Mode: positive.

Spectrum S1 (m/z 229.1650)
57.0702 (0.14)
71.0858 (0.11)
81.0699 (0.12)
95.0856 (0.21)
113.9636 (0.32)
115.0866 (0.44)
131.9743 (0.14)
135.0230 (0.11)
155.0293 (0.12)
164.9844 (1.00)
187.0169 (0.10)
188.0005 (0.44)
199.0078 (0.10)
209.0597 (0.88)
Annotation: Composition C10H21N4O2+; not identified further. This scan alone may not settle the call. Much of the strong signal is not assigned to this ion. Elutes at 5.3 min.

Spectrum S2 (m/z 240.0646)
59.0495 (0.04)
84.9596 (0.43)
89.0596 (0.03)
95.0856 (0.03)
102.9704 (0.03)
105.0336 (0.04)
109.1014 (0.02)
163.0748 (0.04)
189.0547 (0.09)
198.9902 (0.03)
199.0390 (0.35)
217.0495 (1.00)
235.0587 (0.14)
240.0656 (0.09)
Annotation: Reads as calcium adduct ion (CaC8H14N3O3+). Elutes at 5.2 min.

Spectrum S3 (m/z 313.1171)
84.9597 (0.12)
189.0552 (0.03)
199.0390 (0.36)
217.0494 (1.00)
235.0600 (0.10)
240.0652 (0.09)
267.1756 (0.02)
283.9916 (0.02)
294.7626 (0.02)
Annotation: Candidate ion formulas, none certain: C17H17N2O4+, score 0.83. Top candidate: [M+H]+ of C17H16N2O4. If C17H17N2O4+: assigned ions: 240.0652 C14H10NO3+, 217.0494 C12H9O4+, 199.0390 C12H7O3+. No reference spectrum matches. Elutes at 5.2 min.

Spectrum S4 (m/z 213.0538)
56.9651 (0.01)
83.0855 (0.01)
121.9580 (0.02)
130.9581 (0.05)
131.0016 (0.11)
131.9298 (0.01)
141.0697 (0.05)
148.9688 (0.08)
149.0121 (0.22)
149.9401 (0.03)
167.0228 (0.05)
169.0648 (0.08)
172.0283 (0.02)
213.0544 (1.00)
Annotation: Composition C13H9O3+; not identified further. Elutes at 5.1 min.

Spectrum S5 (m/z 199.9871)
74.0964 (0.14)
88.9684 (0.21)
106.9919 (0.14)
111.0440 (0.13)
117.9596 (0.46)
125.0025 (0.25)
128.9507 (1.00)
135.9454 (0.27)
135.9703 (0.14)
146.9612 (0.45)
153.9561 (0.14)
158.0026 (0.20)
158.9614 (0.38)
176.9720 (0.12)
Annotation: Reads as inorganic or metal-containing ion. Elutes at 5.4 min.

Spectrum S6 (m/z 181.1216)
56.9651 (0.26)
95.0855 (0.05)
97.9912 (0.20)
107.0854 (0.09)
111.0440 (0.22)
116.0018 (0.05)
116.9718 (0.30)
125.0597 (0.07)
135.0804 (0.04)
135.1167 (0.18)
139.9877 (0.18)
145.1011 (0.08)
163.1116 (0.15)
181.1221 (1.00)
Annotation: Composition C11H17O2+; not identified further. Elutes at 5.4 min.

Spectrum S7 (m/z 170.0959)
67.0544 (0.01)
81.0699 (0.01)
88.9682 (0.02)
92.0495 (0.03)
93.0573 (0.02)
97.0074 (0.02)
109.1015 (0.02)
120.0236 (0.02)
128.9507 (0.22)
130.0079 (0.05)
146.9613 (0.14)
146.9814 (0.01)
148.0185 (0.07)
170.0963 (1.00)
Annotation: Ion formula probably C12H12N+. Elutes at 5.1 min.

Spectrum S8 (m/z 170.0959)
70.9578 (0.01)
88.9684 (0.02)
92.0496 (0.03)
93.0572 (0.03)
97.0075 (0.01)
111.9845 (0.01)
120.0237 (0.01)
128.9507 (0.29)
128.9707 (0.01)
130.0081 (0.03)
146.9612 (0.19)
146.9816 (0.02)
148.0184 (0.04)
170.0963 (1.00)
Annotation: Ion formula probably C12H12N+. Elutes at 5.7 min.

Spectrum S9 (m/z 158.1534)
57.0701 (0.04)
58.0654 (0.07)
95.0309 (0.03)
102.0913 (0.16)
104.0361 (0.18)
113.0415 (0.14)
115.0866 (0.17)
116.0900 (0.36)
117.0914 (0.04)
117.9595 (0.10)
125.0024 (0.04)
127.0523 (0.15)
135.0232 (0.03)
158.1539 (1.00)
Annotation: Ion formula probably C9H20NO+. Elutes at 5.6 min.

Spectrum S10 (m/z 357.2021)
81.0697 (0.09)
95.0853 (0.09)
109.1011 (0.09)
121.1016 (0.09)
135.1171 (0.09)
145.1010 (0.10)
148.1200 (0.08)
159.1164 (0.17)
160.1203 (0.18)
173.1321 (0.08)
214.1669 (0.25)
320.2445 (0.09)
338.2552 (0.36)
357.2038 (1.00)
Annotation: Ion formula probably C20H30NaO4+. Elutes at 5.5 min.

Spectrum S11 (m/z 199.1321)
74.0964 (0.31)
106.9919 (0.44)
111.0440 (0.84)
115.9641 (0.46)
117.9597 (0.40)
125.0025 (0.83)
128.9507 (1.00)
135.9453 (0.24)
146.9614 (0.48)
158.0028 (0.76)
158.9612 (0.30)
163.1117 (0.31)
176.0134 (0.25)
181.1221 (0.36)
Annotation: Ion C11H19O3+, likely [M+H]+ of C11H18O3; structure open. Much of the strong signal is not assigned to this ion. Elutes at 5.5 min.

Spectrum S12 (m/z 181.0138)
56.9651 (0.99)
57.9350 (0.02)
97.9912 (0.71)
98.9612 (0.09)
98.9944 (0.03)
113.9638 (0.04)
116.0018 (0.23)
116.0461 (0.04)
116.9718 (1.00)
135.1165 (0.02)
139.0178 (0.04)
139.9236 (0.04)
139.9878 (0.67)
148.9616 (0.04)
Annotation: Reads as inorganic or metal-containing ion. Elutes at 5.6 min.

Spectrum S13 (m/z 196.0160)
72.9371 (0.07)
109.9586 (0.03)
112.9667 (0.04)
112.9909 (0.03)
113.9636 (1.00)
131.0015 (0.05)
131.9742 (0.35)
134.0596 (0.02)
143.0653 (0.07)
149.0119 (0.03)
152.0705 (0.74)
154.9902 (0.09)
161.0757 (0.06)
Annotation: Reads as iron adduct ion (FeC6H10N3O+). Elutes at 5.6 min.

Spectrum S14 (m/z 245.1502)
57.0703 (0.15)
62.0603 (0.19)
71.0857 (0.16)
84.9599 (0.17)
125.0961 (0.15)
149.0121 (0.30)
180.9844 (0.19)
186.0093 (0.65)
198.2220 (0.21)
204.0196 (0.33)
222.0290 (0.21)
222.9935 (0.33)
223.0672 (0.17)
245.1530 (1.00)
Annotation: Fragments with one fitting formula: 125.0961 C8H13O+, 71.0857 C5H11+, 62.0603 C2H8NO+, 57.0703 C4H9+. Formula: undetermined. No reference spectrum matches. Elutes at 5.4 min.

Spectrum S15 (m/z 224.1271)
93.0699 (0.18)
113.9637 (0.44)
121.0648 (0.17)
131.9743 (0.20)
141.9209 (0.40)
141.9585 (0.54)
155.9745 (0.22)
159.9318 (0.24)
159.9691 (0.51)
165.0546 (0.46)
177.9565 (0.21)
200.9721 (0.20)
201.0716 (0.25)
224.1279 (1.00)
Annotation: Ion formula probably C12H18NO3+. The call may need more than this one scan. Much of the strong signal is not assigned to this ion. Elutes at 5.1 min.

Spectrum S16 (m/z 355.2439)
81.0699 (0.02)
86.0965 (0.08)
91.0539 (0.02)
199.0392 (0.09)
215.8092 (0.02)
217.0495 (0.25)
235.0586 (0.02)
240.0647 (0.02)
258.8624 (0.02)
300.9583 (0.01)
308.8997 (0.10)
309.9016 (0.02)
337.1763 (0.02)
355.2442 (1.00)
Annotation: Fragments with one fitting formula: 91.0539 C7H7+, 86.0965 C5H12N+, 81.0699 C6H9+. Formula: undetermined. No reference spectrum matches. Elutes at 5.1 min.

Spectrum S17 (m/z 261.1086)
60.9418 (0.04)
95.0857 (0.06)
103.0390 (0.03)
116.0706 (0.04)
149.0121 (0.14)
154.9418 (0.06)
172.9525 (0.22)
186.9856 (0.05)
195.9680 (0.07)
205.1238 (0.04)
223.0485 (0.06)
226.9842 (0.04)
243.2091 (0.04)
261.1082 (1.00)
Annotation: Fragments with one fitting formula: 116.0706 C5H10NO2+, 103.0390 C4H7O3+, 95.0857 C7H11+. Formula: undetermined. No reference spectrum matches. Elutes at 5.1 min.

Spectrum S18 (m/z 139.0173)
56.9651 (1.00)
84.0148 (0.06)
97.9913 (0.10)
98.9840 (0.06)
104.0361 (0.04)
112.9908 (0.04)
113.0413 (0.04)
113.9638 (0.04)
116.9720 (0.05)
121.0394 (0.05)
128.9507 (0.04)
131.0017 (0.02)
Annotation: Reads as calcium adduct ion (CaC4H7N2O+). Elutes at 5.3 min.

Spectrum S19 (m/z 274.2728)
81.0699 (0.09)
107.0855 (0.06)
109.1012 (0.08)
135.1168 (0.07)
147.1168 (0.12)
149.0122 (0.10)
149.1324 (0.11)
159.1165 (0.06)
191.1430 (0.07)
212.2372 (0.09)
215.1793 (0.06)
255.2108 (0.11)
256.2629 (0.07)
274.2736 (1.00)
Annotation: Ion formula probably C16H36NO2+. Elutes at 5.5 min.

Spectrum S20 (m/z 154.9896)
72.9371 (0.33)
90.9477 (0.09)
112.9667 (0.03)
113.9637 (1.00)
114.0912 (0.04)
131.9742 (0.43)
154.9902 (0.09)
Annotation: Reads as inorganic or metal-containing ion. Elutes at 5.6 min.

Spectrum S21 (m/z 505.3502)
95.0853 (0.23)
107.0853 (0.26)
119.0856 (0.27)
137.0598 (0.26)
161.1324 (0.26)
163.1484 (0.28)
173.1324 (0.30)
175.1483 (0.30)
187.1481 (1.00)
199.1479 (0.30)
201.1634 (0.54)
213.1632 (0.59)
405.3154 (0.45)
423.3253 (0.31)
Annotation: Tentatively Arjungenin, CC1(C)CCC2(C(=O)O)CCC3(C)C(=CCC4C5(C)CC(O)C(O)C(C)(CO)C5CCC43C)C2C1O or a related isomer (C30H48O6, [M+H]+). Elutes at 5.6 min.
Possible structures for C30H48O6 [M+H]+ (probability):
  0.15 Myrianthic acid, CC1CCC2(C(=O)O)CCC3(C)C(=CCC4C5(C)CC(O)C(O)C(C)(CO)C5CCC43C)C2C1(C)O
  0.10 Arjungenin, CC1(C)CCC2(C(=O)O)CCC3(C)C(=CCC4C5(C)CC(O)C(O)C(C)(CO)C5CCC43C)C2C1O
  0.04 1,2,3,19-Tetrahydroxyurs-12-en-28-oic acid, CC1CCC2(C(=O)O)CCC3(C)C(=CCC4C5(C)C(O)C(O)C(O)C(C)(C)C5CCC43C)C2C1(C)O
  0.71 other
Fragment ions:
  423.3253 = C29H43O2+ (CH6O4 lost)
  405.3154 = C29H41O+
  213.1632 = C16H21+
  201.1634 = C15H21+
  199.1479 = C15H19+
  187.1481 = C14H19+
  175.1483 = C13H19+
  173.1324 = C13H17+
  163.1484 = C12H19+
  161.1324 = C12H17+
  137.0598 = C8H9O2+
  119.0856 = C9H11+
  107.0853 = C8H11+
  95.0853 = C7H11+

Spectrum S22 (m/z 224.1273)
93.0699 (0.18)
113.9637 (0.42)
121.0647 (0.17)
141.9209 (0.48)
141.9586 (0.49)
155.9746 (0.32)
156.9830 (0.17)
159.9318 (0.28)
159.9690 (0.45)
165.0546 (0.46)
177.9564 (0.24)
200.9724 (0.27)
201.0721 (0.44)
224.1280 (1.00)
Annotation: Ion formula probably C12H18NO3+. The call may need more than this one scan. Much of the strong signal is not assigned to this ion. Elutes at 5.5 min.

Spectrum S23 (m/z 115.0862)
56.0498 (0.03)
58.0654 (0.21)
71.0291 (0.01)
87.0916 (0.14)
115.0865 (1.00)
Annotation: [M+H]+ of C5H10N2O; best candidate, uncertain: 1,3-Dimethyl-2-imidazolidinone, CN1CCN(C)C1=O. Elutes at 5.4 min.
Possible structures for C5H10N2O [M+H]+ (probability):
  0.68 1,3-Dimethyl-2-imidazolidinone, CN1CCN(C)C1=O
  0.07 1-methylpiperazin-2-one, CN1CCNCC1=O
  0.25 other
Fragment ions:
  115.0865 = precursor
  87.0916 = C4H11N2+ (CO lost)
  58.0654 = C3H8N+ (C2H3NO lost)
  56.0498 = C3H6N+ (C2H5NO lost)

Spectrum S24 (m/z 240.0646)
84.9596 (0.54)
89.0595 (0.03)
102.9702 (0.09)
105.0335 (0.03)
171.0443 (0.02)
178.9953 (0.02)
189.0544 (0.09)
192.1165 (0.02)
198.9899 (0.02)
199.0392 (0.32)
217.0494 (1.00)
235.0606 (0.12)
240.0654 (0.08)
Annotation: Reads as calcium adduct ion (CaC8H14N3O3+). Elutes at 5.7 min.

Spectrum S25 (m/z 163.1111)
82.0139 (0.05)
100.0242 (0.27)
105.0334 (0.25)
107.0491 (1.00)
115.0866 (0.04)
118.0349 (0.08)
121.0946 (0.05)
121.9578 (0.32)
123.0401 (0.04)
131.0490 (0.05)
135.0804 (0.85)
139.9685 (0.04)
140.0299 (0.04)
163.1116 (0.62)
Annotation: Ion formula probably C11H15O+. Elutes at 5.3 min.
Fragment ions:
  163.1116 = precursor
  135.0804 = C9H11O+ (C2H4 lost)
  107.0491 = C7H7O+ (C4H8 lost)
  105.0334 = C7H5O+ (C4H10 lost)

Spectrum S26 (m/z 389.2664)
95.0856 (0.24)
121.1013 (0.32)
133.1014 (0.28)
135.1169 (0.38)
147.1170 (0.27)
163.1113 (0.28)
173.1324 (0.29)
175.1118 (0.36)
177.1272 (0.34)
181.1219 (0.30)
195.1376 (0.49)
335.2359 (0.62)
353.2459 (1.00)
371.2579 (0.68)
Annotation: Losses from the precursor: H2O to 371.2579, 2 H2O to 353.2459, 3 H2O to 335.2359. Fragments with one fitting formula: 173.1324 C13H17+, 163.1113 C11H15O+, 147.1170 C11H15+, 135.1169 C10H15+, 133.1014 C10H13+, 121.1013 C9H13+, 95.0856 C7H11+. Formula: undetermined. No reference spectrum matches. Elutes at 5.4 min.

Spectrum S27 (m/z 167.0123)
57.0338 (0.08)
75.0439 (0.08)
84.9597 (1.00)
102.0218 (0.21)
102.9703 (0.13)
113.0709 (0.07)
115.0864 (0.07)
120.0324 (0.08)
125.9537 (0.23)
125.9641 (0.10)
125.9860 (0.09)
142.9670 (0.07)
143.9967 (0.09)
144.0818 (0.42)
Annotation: Reads as calcium adduct ion (CaC5H7N2O2+). Elutes at 5.4 min.

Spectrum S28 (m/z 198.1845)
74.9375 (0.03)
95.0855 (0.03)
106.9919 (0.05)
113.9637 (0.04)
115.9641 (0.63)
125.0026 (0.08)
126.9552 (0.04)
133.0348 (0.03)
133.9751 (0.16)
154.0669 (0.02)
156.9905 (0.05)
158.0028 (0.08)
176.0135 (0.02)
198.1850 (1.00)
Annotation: Ion formula probably C12H24NO+. This scan alone may not settle the call. Elutes at 5.5 min.

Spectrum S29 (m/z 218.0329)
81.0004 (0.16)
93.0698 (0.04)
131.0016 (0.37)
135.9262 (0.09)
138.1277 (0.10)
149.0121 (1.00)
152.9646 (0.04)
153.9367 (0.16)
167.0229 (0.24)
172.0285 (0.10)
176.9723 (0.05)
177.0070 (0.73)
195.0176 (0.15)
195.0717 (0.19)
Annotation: Reads as metal adduct ion. Elutes at 5.1 min.

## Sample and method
Organism: Mandrillus sphinx
Acquired on: Q Exactive
Sample: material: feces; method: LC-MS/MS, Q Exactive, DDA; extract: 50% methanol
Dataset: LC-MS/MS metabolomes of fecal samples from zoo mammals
Keywords: Feces
